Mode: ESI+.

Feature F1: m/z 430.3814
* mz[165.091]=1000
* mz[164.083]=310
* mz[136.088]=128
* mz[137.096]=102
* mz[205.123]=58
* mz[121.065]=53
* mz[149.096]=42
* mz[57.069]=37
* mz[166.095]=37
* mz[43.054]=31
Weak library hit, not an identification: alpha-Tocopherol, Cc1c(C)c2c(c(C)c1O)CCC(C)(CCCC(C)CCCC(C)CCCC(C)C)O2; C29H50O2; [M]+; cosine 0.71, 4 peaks. Low-mass fragments fit 165.091 C10H13O2+, 137.096 C9H13O+, 121.065 C8H9O+. Retention 3.4 min.

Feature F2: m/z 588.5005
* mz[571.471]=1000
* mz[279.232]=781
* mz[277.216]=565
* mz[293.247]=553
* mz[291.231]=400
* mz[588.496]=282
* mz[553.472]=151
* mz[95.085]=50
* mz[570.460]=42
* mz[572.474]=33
[M+NH4]+ of C37H62O4; a weak lead is CCC=CCC=CCC=CCCCCCCCC(=O)OC(C=CCC=CCCCCCC)CCCCCCC(=O)O or something close to it. Retention 3.3 min.
Ranked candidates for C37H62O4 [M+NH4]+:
26% CCC=CCC=CCC=CCCCCCCCC(=O)OC(C=CCC=CCCCCCC)CCCCCCC(=O)O
4% CCC=CCC=CCC=CCCCCCCCC(=O)OCCCCCC=CCC=CCCCCCCCC(=O)OC (in silico)
70% other

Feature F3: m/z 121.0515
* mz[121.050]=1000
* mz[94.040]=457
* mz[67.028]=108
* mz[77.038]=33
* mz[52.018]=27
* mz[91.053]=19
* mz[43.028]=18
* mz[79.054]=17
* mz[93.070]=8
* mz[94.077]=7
[M+H]+ of C5H4N4, probably Purine, c1ncc2nc[nH]c2n1. Retention 3.8 min.
Ranked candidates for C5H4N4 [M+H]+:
86% Purine, c1ncc2nc[nH]c2n1
14% other

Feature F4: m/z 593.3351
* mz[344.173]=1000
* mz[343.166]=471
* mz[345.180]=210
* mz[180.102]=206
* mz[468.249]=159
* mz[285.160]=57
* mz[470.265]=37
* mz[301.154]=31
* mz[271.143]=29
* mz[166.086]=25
C33H45N4O6+; most likely C33H44N4O6 as [M+H]+. No structure assigned. Retention 4.1 min.
Ranked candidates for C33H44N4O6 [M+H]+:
16% CCC1=C(C)C(Cc2[nH]c(C=C3N=C(CC4NC(=O)C(C)C4CC)C(C)=C3CCC(=O)O)c(CCC(=O)O)c2C)NC1=O (in silico)
84% other

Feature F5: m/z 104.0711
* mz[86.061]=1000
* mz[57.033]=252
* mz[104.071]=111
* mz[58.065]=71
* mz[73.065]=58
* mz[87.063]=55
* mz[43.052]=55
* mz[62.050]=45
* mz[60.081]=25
[M+H]+ of C4H9NO2; a weak lead is 3-aminoisobutanoic acid, CC(CN)C(=O)O or something close to it. Retention 2.9 min.
Ranked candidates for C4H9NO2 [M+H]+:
40% 3-aminoisobutanoic acid, CC(CN)C(=O)O
60% other

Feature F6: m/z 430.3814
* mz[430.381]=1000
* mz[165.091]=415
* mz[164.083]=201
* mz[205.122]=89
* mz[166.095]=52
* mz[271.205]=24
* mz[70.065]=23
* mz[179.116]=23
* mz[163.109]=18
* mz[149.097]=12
Low-mass fragments fit 165.091 C10H13O2+, 70.065 C4H8N+. Retention 4.8 min.

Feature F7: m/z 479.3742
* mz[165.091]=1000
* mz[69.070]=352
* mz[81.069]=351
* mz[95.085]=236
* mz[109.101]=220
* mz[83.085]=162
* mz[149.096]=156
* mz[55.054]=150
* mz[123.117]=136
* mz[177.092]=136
[M+H]+ of C29H50O5; a weak lead is Cc1c(C)c2c(c(C)c1O)CCC(C)(CCCC(C)CCCC(C)(O)CCC(O)C(C)(C)O)O2 or something close to it. Retention 3.7 min.
Ranked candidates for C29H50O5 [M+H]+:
12% Cc1c(C)c2c(c(C)c1O)CCC(C)(CCCC(C)CCCC(C)(O)CCC(O)C(C)(C)O)O2
6% CCC(O)C(O)CCC(C)(O)CCCC(C)CCCC1(C)CCc2c(C)c(O)c(C)c(C)c2O1
4% Cc1c(C)c2c(c(C)c1O)CCC(C)(CCCC(CO)CCCC(CO)CCCC(C)CO)O2
78% other

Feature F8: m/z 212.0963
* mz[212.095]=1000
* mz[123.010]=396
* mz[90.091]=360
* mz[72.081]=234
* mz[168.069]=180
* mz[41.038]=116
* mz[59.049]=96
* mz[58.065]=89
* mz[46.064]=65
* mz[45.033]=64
Ion formula C7H18NO4S+; adduct and structure open. Retention 3.3 min.
Ranked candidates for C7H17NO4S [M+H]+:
30% C[N+](C)(CCO)CCCS(=O)(=O)[O-]
70% other

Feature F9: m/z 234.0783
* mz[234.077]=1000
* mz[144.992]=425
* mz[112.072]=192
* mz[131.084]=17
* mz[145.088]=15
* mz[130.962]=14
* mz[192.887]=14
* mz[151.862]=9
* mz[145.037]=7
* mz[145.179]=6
C7H17NNaO4S+; most likely C7H17NO4S as [M+Na]+. No structure assigned. Retention 3.1 min.
Ranked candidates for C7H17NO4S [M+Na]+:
32% C[N+](C)(CCO)CCCS(=O)(=O)[O-]
68% other

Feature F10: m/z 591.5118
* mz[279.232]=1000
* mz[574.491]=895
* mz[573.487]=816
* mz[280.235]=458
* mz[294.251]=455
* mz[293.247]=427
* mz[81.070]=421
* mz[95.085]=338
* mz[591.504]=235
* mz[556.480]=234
Low-mass fragments fit 81.070 C6H9+. Retention 3.3 min.

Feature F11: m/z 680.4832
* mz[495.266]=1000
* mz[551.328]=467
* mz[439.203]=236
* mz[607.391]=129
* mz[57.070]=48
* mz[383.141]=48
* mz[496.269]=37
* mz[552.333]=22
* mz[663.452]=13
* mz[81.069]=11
[M+NH4]+ of C42H63O4P, probably Tris(2,4-di-tert-butylphenyl)phosphate, CC(C)(C)c1ccc(OP(=O)(Oc2ccc(C(C)(C)C)cc2C(C)(C)C)Oc2ccc(C(C)(C)C)cc2C(C)(C)C)c(C(C)(C)C)c1. Class: Organic phosphoric acids and derivatives. Retention 3.4 min.
Ranked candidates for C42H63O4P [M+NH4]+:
84% Tris(2,4-di-tert-butylphenyl)phosphate, CC(C)(C)c1ccc(OP(=O)(Oc2ccc(C(C)(C)C)cc2C(C)(C)C)Oc2ccc(C(C)(C)C)cc2C(C)(C)C)c(C(C)(C)C)c1
16% other

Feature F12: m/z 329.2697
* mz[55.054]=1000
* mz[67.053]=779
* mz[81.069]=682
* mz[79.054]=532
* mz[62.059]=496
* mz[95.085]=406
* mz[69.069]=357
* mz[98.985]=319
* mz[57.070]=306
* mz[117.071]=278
Low-mass fragments fit 95.085 C7H11+, 79.054 C6H7+, 62.059 C2H8NO+, 57.070 C4H9+, 55.054 C4H7+. Retention 3.7 min.

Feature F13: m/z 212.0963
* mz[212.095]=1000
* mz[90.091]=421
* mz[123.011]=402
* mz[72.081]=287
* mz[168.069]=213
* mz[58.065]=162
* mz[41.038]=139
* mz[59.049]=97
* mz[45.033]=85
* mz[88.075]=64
Ion formula C7H18NO4S+; adduct and structure open. Class: Organic sulfonic acids and derivatives. Retention 2.7 min.
Ranked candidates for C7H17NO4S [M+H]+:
30% C[N+](C)(CCO)CCCS(=O)(=O)[O-]
70% other

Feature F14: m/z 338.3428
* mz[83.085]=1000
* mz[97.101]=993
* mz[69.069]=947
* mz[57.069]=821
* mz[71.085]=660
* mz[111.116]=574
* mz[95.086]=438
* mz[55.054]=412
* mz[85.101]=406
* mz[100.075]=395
C22H44NO+; most likely C22H43NO as [M+H]+. No structure assigned. Retention 3.6 min.

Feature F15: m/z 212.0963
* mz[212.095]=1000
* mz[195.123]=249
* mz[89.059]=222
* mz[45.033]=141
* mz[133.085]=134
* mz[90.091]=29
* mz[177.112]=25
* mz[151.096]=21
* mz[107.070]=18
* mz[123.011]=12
Ion formula C7H18NO4S+; adduct and structure open. Retention 4.7 min.

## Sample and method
Organism: Mus musculus
MS platform: Agilent 6545 series quadrupole
Strain: C57BL/6
Time: day 14
Mouse group: A
Material: feces
Title: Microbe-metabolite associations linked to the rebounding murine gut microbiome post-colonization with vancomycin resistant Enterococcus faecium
